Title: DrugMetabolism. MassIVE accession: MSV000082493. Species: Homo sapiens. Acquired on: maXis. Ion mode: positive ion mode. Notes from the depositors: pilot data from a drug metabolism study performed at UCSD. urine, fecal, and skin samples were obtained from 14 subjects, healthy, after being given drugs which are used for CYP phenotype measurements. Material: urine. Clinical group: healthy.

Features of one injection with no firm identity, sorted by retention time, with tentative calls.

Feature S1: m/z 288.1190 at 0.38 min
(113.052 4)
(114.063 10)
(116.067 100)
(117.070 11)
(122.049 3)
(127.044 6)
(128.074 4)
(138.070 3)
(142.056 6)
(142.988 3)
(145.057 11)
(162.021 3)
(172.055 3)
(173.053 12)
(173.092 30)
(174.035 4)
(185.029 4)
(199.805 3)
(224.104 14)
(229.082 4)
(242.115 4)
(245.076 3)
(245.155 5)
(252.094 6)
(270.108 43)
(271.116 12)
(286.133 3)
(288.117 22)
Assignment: Best ion formula, uncertain: C11H18N3O6+. This scan alone may not settle the call.

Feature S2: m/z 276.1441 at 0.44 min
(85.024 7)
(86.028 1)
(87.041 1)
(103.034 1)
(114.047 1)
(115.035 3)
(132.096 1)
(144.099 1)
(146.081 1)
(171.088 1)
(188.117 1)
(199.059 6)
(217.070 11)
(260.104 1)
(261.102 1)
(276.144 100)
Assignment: Best ion formula, uncertain: C12H22NO6+. Class: Fatty Acyls.
Peaks: m/z 146.081 C6H12NO3+ loss of C6H10O3; m/z 199.059 C9H11O5+ loss of C3H11NO; m/z 217.070 C9H13O6+ loss of C3H9N; m/z 276.144 precursor

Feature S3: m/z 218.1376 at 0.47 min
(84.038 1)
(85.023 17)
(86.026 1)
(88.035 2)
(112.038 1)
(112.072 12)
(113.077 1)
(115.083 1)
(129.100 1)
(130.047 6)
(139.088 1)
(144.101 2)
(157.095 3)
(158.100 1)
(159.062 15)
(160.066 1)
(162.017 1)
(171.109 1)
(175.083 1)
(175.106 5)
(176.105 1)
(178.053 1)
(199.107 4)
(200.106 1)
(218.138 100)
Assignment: Best ion formula, uncertain: C10H20NO4+.

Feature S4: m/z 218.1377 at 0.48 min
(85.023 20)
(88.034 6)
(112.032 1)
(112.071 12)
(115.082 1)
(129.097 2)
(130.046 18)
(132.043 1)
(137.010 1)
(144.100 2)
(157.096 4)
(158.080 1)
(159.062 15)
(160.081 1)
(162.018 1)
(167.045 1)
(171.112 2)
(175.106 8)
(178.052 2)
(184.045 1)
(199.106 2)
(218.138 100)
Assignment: Ion formula C10H20NO4+; adduct and structure open.

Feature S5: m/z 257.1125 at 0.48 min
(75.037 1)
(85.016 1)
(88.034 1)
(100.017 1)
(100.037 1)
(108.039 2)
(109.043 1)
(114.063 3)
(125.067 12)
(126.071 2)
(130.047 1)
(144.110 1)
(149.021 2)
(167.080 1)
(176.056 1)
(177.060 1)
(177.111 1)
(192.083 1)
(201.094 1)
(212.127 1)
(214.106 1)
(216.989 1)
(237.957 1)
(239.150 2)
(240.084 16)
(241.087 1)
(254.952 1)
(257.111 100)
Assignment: Ion formula C11H17N2O5+; adduct and structure open. This scan alone may not settle the call.

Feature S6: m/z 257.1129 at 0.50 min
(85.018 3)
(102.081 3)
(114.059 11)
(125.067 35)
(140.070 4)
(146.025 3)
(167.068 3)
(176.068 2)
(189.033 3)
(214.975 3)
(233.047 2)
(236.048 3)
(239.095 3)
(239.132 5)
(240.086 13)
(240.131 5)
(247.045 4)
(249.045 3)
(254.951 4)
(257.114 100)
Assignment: Best ion formula, uncertain: C11H17N2O5+. This scan alone may not settle the call.

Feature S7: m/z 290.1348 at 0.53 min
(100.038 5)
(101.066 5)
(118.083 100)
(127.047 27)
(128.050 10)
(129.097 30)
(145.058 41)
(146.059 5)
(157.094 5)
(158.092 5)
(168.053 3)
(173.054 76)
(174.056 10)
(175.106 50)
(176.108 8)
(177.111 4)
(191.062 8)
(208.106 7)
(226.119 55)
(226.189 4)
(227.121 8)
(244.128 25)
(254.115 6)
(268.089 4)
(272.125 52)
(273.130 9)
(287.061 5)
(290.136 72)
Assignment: Likely formula C11H19N3O6 ([M+H]+, ion C11H20N3O6+).
Possible structures for C11H19N3O6 [M+H]+ (probability): Asp-Gly-Val, CC(C)C(NC(=O)CNC(=O)C(N)CC(=O)O)C(=O)O: 49%; not listed: 51%
Peaks: m/z 100.038 C4H6NO2+ loss of C7H14N2O4; m/z 158.092 C6H12N3O2+ loss of C5H8O4; m/z 173.054 C6H9N2O4+ loss of C5H11NO2; m/z 175.106 C7H15N2O3+ loss of C4H5NO3; m/z 208.106 C10H14N3O2+ loss of CH6O4; m/z 226.119 C10H16N3O3+ loss of CH2O2 + H2O; m/z 244.128 C10H18N3O4+ loss of CH2O2; m/z 254.115 C11H16N3O4+ loss of 2 H2O; m/z 272.125 C11H18N3O5+ loss of H2O; m/z 290.136 precursor

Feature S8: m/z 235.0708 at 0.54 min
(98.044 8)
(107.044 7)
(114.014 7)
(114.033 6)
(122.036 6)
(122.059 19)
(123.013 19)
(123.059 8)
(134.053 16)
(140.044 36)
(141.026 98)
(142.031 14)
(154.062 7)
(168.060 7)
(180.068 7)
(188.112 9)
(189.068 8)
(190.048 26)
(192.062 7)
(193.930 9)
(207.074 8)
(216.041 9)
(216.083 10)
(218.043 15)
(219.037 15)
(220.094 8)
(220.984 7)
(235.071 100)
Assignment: Losses from the precursor: NH3 to 218.043, CH3NO to 190.048. Formula: undetermined. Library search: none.
